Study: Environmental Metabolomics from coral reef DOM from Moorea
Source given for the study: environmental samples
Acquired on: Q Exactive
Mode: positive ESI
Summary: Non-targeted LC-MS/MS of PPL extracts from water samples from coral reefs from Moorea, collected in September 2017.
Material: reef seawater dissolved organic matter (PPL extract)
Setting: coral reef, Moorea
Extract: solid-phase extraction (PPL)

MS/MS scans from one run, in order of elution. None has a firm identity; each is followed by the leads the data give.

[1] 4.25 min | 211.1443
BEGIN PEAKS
81.0702[0.06] <C6H9+ loss of C5H10N2O2>
86.0966[0.43] <C5H12N+ loss of C6H7NO2>
93.0699[0.06] <C7H9+ loss of C4H10N2O2>
95.0858[0.08] <C7H11+ loss of C4H8N2O2>
98.0602[0.14] <C5H8NO+ loss of C6H11NO>
105.0701[0.10] <C8H9+ loss of C3H10N2O2>
109.0652[0.10] <C7H9O+ loss of C4H10N2O>
119.0858[0.07] <C9H11+ loss of C2H8N2O2>
123.0807[0.09] <C8H11O+ loss of C3H8N2O>
133.0649[0.08] <C9H9O+ loss of C2H10N2O>
137.0602[0.12] <C8H9O2+ loss of C3H10N2>
151.0758[0.18] <C9H11O2+ loss of C2H8N2>
165.0912[0.12] <C10H13O2+ loss of CH6N2>
179.0674[0.06]
179.0842[0.06]
183.1493[0.07] <C10H19N2O+ loss of CO>
193.0856[0.07]
211.1443[1.00] <C11H19N2O2+ precursor>
END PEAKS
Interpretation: Ion formula probably C11H19N2O2+.

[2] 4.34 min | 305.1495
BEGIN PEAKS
111.0441[0.05] <C6H7O2+ loss of C10H14N2O2>
113.0599[0.19] <C6H9O2+ loss of C10H12N2O2>
121.0649[0.04]
125.0963[0.04]
135.0475[0.06]
144.0811[1.00] <C10H10N+ loss of C6H11NO4>
163.0756[0.04] <C10H11O2+ loss of C6H10N2O2>
173.1327[0.04] <C13H17+ loss of C3H4N2O4>
174.0765[0.05] <C7H12NO4+ loss of C9H9N>
177.0913[0.06] <C11H13O2+ loss of C5H8N2O2>
181.0863[0.06] <C10H13O3+ loss of C6H8N2O>
195.1016[0.04] <C11H15O3+ loss of C5H6N2O>
205.0839[0.05]
219.1381[0.06] <C14H19O2+ loss of C2H2N2O2>
237.1490[0.06] <C14H21O3+ loss of C2N2O>
245.1283[0.08] <C14H17N2O2+ loss of C2H4O2>
273.1235[0.10] <C15H17N2O3+ loss of CH4O>
305.1488[0.64] <C16H21N2O4+ precursor>
END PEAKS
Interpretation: C16H21N2O4+; most likely C16H20N2O4 as [M+H]+. No structure assigned. This scan alone may not settle the call.
Ranked candidates for C16H20N2O4 [M+H]+: O=C(O)CCCC(NCCc1c[nH]c2ccccc12)C(=O)O, p=0.25; COC(=O)CCC(NCCc1c[nH]c2ccccc12)C(=O)O (in silico), p=0.03; CC(=O)OC(C)C(NCCc1c[nH]c2ccccc12)C(=O)O (in silico), p=0.03; none of these, p=0.69

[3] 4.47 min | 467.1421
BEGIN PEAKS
84.0447[0.03]
84.0810[0.06] <C5H10N+>
86.0966[0.08] <C5H12N+>
99.0919[0.03]
116.0707[0.03]
120.0810[0.11] <C8H10N+>
125.0720[0.05] <C6H9N2O+>
129.1024[0.05] <C6H13N2O+>
137.0721[0.03]
199.0538[0.07]
254.1292[0.08] <C15H16N3O+>
300.1184[0.03]
314.1497[0.16] <C17H20N3O3+ loss of C3H7NO2S2>
320.0735[0.07]
346.1227[1.00] <C17H20N3O3S+ loss of C3H7NO2S>
348.1395[0.03]
449.1991[0.03]
467.1418[0.39] <C20H27N4O5S2+ precursor>
END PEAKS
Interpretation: Ion formula probably C20H27N4O5S2+.

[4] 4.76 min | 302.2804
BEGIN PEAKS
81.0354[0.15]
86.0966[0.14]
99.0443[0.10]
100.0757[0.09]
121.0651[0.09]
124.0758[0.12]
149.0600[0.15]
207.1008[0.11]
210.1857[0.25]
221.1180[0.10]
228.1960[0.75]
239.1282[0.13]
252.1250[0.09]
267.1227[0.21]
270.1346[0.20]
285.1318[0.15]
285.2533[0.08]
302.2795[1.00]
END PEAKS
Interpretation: Mass differences fit NH3 to 285.2533. Formula candidates: C16H36N3O2+ 0.64. The first would be C16H35N3O2 as [M+H]+. Under C16H36N3O2+: fragment formulas: 285.2533 C16H33N2O2+, 228.1960 C13H26NO2+, 210.1857 C13H24NO+, 124.0758 C7H10NO+, 121.0651 C8H9O+, 100.0757 C5H10NO+, 99.0443 C5H7O2+, 86.0966 C5H12N+.

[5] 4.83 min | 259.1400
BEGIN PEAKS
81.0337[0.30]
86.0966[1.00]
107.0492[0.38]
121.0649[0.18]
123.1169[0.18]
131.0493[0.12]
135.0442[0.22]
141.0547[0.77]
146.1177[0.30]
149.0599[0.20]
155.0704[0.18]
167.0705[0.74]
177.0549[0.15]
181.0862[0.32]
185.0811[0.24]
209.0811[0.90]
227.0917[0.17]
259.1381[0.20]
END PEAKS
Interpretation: By mass alone: 146.1177 C7H16NO2+, 123.1169 C9H15+, 121.0649 C8H9O+, 107.0492 C7H7O+, 86.0966 C5H12N+, 81.0337 C5H5O+. Often a marker: 86.0966 (leucine or isoleucine immonium); isomers are possible.

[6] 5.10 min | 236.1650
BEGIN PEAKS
91.0544[0.40] <C7H7+ loss of C7H15NO2>
101.0599[0.02]
105.0701[0.03]
113.0598[0.03]
117.0547[0.04]
141.0700[0.11] <C11H9+ loss of C3H13NO2>
143.0858[0.11] <C11H11+ loss of C3H11NO2>
145.1014[0.03]
159.0655[0.24]
169.1015[0.63] <C13H13+ loss of CH9NO2>
176.0698[0.02]
187.1120[1.00] <C13H15O+ loss of CH7NO>
204.0650[0.02]
218.1172[0.03]
236.1649[0.33] <C14H22NO2+ precursor>
END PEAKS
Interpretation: C14H22NO2+; most likely C14H18O2 as [M+NH4]+. No structure assigned.

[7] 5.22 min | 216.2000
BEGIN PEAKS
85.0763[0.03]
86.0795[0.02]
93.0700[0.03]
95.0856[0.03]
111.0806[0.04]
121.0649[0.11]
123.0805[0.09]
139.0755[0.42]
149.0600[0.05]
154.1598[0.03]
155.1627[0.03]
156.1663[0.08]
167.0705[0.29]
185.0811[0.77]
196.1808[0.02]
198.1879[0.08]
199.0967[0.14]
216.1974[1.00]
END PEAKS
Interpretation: Unknown.

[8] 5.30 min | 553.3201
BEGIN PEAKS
84.0448[0.02]
84.0811[0.07] <C5H10N+>
86.0965[0.12] <C5H12N+>
107.0860[0.02]
109.0654[0.04] <C7H9O+>
110.0717[0.02]
116.0713[0.05] <C5H10NO2+>
120.0812[0.06] <C8H10N+>
121.1023[0.01]
129.1029[0.05] <C6H13N2O+>
136.0764[0.03] <C8H10NO+>
139.0759[0.01]
141.0555[0.01]
163.0763[0.02]
214.1917[0.62] <C11H24N3O+>
215.1955[0.15]
447.3479[0.02]
553.3230[1.00] <C22H45N6O10+ precursor>
END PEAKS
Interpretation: Ion formula probably C22H45N6O10+. Class: Carboxylic acids and derivatives.
